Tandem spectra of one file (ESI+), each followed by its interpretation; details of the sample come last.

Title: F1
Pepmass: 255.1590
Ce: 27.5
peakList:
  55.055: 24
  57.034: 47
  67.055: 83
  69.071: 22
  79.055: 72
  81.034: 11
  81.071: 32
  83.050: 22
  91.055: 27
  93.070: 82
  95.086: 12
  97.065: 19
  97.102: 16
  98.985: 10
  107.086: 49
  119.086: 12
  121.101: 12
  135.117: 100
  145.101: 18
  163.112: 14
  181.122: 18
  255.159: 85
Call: Ion C14H23O4+, likely [M+H]+ of C14H22O4; structure open.

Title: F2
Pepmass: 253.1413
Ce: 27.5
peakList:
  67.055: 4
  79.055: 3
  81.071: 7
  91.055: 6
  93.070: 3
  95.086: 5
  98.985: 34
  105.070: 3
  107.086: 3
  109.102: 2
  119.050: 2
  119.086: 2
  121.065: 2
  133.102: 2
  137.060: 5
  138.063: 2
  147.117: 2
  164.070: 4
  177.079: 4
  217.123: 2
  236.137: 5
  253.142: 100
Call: Ion C12H22NaO4+, likely [M+Na]+ of C12H22O4; structure open.

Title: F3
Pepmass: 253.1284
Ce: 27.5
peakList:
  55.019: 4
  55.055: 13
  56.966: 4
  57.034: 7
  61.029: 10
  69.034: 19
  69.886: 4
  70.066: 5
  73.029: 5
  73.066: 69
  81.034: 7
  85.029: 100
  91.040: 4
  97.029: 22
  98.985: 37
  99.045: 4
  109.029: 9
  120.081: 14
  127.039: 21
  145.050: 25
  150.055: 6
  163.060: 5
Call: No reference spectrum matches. No formula scored well. Losses from the precursor: C6H12O6 to 73.066. Fragments with one fitting formula: 120.081 C8H10N+.

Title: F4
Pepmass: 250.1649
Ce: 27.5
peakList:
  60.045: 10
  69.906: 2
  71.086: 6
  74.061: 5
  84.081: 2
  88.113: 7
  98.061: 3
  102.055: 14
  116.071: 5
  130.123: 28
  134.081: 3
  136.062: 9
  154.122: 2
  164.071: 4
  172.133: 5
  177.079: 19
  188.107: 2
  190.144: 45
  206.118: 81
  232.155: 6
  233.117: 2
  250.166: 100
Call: Fragments: 190.144 C9H20NO3+, 130.123 C7H16NO+, 102.055 C4H8NO2+, 88.113 C5H14N+, 71.086 C5H11+, 60.045 C2H6NO+. Tentative composition C11H24NO5+.

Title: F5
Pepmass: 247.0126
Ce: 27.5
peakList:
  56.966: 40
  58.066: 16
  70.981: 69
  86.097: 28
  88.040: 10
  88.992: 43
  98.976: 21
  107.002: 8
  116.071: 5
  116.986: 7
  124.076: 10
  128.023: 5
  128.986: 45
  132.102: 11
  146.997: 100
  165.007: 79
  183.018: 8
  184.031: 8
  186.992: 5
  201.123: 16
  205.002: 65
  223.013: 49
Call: Likely calcium adduct ion: CaC7H11O7+.

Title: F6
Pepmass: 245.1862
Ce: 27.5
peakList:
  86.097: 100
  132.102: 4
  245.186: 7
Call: Tentatively Leucylleucine, CC(C)CC(N)C(=O)NC(CC(C)C)C(=O)O or a related isomer (C12H24N2O3, [M+H]+). Class: Carboxylic acids and derivatives.
Possible structures for C12H24N2O3 [M+H]+ (probability): Leucylleucine, CC(C)CC(N)C(=O)NC(CC(C)C)C(=O)O (0.53); H-Leu-Ile-OH, CCC(C)C(NC(=O)C(N)CC(C)C)C(=O)O (0.07); H-Ile-Leu-OH, CCC(C)C(N)C(=O)NC(CC(C)C)C(=O)O (0.04); none of these (0.36)

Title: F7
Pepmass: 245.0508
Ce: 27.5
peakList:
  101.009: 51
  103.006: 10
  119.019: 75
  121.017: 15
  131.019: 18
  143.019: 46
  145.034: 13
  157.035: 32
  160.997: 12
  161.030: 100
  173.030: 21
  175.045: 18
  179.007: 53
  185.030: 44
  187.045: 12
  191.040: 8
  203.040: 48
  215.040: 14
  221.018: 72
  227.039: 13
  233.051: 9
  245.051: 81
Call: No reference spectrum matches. No formula scored well. Losses from the precursor: H2O to 227.039, CH2O to 215.040, C2H2O to 203.040, C2H4O2 to 185.030.

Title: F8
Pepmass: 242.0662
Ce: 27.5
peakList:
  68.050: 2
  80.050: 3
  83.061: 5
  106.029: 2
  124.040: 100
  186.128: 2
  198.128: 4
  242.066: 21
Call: Ion C10H12NO6+, likely [M+H]+ of C10H11NO6; structure open.

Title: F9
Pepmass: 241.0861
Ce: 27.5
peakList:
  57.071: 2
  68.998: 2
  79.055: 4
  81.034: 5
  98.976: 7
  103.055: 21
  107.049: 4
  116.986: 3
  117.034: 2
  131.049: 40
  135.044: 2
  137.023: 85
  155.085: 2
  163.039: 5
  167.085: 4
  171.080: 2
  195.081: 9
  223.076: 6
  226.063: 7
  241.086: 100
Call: Main product ions: 223.076 C15H11O2+, 195.081 C14H11O+, 137.023 C7H5O3+, 131.049 C9H7O+, 103.055 C8H7+, 81.034 C5H5O+. Tentatively 7-Hydroxyflavanone, O=C1CC(c2ccccc2)Oc2cc(O)ccc21 or a related isomer (C15H12O3, [M+H]+). Class: Flavonoids.
Possible structures for C15H12O3 [M+H]+ (probability): 7-Hydroxyflavanone, O=C1CC(c2ccccc2)Oc2cc(O)ccc21 (0.28); 6-Hydroxyflavanone, O=C1CC(c2ccccc2)Oc2ccc(O)cc21 (0.12); 2',4'-Dihydroxychalcone, O=C(C=Cc1ccccc1)c1ccc(O)cc1O (0.08); none of these (0.52)

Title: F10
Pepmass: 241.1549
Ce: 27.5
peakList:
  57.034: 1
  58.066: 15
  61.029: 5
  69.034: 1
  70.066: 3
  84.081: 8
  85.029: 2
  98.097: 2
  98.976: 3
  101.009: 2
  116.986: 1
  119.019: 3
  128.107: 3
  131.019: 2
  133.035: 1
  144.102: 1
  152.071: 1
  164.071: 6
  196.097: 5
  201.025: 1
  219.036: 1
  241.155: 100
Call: Tentative composition C12H21N2O3+. This spectrum alone may not be enough to confirm it.

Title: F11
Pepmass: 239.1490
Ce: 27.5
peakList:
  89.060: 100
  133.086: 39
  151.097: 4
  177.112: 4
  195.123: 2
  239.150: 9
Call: [M+H]+ of C10H22O6, probably pentaethylene glycol, OCCOCCOCCOCCOCCO. Class: Organooxygen compounds.
Possible structures for C10H22O6 [M+H]+ (probability): pentaethylene glycol, OCCOCCOCCOCCOCCO (0.90); none of these (0.10)

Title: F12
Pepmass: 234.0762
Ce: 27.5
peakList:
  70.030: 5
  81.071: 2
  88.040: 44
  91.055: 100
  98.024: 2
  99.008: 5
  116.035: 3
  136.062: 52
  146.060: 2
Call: Fragments: 91.055 C7H7+, 88.040 C3H6NO2+. [M+H-H2O]+ of C12H13NO5; best candidate, uncertain: Phenylacetylaspartic acid, O=C(O)CC(NC(=O)Cc1ccccc1)C(=O)O.
Possible structures for C12H13NO5 [M+H-H2O]+ (probability): Phenylacetylaspartic acid, O=C(O)CC(NC(=O)Cc1ccccc1)C(=O)O (0.68); none of these (0.32)

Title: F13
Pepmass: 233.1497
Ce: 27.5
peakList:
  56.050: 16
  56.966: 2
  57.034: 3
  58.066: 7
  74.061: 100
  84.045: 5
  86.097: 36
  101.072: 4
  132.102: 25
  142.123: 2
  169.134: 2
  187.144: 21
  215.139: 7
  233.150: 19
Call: Peaks explained: 86.097 C5H12N+, 74.061 C3H8NO+. Ion C10H21N2O4+, likely [M+H]+ of C10H20N2O4; structure open. Class: Carboxylic acids and derivatives.
Possible structures for C10H20N2O4 [M+H]+ (probability): Threonylleucine, CC(C)CC(NC(=O)C(N)C(C)O)C(=O)O (0.30); Thr-Ile, CCC(C)C(NC(=O)C(N)C(C)O)C(=O)O (0.10); none of these (0.60)

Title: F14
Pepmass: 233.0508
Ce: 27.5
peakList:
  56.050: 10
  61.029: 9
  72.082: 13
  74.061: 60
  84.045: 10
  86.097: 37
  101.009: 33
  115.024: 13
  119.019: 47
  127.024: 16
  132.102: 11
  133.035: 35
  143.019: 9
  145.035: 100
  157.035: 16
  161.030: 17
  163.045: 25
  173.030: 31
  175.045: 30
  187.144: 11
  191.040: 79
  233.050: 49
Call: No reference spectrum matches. No formula scored well. Losses from the precursor: C2H2O to 191.040, C2H4O2 to 173.030, C5H8O4 to 101.009.

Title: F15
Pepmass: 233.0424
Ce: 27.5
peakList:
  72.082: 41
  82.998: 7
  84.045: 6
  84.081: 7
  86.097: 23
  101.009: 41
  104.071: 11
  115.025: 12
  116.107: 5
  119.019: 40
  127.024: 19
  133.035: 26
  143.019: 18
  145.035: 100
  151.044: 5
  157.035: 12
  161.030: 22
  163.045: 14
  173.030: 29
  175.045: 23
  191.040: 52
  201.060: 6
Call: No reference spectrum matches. No formula scored well. Fragments with one fitting formula: 104.071 C4H10NO2+, 84.081 C5H10N+, 84.045 C4H6NO+.

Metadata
Study organism: Erythrina variegata
Acquired on: Q Exactive
Study: Reference metabolome of Erythrina variegata, several tissues, redundant spectra removed
